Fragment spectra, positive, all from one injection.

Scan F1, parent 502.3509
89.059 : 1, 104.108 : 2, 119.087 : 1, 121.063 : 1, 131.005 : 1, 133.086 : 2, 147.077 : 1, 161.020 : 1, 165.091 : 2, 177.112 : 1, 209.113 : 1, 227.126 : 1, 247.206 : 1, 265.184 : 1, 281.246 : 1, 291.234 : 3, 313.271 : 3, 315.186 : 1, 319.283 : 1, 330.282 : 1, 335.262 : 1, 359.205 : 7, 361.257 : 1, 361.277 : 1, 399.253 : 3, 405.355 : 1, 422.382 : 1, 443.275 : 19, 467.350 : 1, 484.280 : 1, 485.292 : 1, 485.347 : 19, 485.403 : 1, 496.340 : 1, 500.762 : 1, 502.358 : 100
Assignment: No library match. No formula scored well. Precursor loses C3H9N to 443.275. Fragments with one fitting formula: 133.086 C6H13O3+. Eluted at 1.6 min.

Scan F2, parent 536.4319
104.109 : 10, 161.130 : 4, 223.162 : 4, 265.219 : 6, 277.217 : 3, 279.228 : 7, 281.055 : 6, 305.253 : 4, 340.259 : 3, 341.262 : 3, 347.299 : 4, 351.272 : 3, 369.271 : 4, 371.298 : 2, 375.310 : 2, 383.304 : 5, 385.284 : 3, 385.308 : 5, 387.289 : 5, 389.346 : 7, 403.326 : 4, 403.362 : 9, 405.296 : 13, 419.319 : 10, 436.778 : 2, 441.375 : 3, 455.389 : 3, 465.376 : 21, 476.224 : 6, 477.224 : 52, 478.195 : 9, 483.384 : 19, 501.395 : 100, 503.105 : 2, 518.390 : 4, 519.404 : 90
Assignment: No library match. No formula scored well. Precursor loses NH3 to 519.404, H2O + NH3 to 501.395. Eluted at 1.6 min.

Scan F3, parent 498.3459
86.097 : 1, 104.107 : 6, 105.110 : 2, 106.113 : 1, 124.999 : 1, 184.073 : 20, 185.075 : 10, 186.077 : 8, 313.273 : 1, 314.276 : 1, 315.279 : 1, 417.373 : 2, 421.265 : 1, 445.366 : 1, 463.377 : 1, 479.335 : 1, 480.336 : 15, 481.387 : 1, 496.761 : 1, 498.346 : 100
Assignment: Best ion formula, uncertain: C24H51NO7P+. The selected precursor is its M+2 isotope peak. Eluted at 1.6 min.

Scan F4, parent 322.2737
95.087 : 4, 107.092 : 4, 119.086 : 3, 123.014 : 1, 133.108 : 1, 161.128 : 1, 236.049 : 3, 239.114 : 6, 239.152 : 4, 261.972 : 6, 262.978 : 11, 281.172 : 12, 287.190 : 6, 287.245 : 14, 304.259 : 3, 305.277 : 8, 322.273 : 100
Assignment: Best ion formula, uncertain: C20H36NO2+. Eluted at 1.8 min.

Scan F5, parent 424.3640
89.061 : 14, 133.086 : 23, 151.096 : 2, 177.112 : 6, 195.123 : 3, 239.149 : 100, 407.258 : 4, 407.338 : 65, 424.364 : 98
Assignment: Fragment formulas: 407.338 C22H47O6+, 239.149 C10H23O6+. Likely Laureth-5, CCCCCCCCCCCCOCCOCCOCCOCCOCCO or a close isomer (C22H46O6, [M+NH4]+). Estimated probability 0.78. Eluted at 1.8 min.
Ranked candidates for C22H46O6 [M+NH4]+: Laureth-5, CCCCCCCCCCCCOCCOCCOCCOCCOCCO: 78%; CCCCCCCCCCC(C)OCCOCCOCCOCCOCCO: 4%; other: 18%

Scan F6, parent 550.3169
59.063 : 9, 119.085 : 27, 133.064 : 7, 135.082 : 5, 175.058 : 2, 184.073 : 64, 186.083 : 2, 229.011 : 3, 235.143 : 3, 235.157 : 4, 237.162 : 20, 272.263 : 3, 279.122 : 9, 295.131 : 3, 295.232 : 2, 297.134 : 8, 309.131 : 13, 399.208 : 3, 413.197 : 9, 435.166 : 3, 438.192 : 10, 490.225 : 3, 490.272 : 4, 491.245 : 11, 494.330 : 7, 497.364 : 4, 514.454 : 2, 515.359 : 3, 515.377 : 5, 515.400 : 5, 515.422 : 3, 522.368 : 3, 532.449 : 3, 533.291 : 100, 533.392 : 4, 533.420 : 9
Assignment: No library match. Formula candidates: C28H49NNaO6S+, score 0.10. Precursor loses NH3 to 533.291. Fragments with one fitting formula: 119.085 C9H11+. Eluted at 1.8 min.

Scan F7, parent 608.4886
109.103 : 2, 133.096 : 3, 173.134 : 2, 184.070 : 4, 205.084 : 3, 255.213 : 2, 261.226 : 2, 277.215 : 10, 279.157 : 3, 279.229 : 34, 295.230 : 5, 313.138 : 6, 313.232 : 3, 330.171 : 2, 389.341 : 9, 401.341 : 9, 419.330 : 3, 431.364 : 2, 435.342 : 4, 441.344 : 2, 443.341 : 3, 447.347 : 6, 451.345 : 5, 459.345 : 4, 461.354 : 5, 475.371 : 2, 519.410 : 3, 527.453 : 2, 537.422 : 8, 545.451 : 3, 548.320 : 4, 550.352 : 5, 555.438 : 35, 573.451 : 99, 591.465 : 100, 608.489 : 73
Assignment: Likely formula C36H62O6 ([M+NH4]+, ion C36H66NO6+). This scan alone may not settle the call. Estimated probability 0.70. Eluted at 1.9 min.

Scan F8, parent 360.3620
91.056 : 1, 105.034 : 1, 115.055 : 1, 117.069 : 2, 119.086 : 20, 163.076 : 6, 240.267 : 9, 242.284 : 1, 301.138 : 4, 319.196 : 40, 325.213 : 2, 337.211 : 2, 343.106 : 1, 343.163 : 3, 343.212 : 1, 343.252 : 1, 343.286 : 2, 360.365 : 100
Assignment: Fragments: 240.267 C16H34N+, 119.086 C9H11+. Best ion formula, uncertain: C25H46N+. Eluted at 1.9 min.

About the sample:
Sample origin: Homo sapiens
Study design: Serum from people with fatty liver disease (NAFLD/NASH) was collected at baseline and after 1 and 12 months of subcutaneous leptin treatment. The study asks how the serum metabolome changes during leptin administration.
Treatment: subcutaneous leptin
Time: 1 month
Clinical group: fatty liver disease (NAFLD)
Method: positive mode QTOF
Material: serum
Project: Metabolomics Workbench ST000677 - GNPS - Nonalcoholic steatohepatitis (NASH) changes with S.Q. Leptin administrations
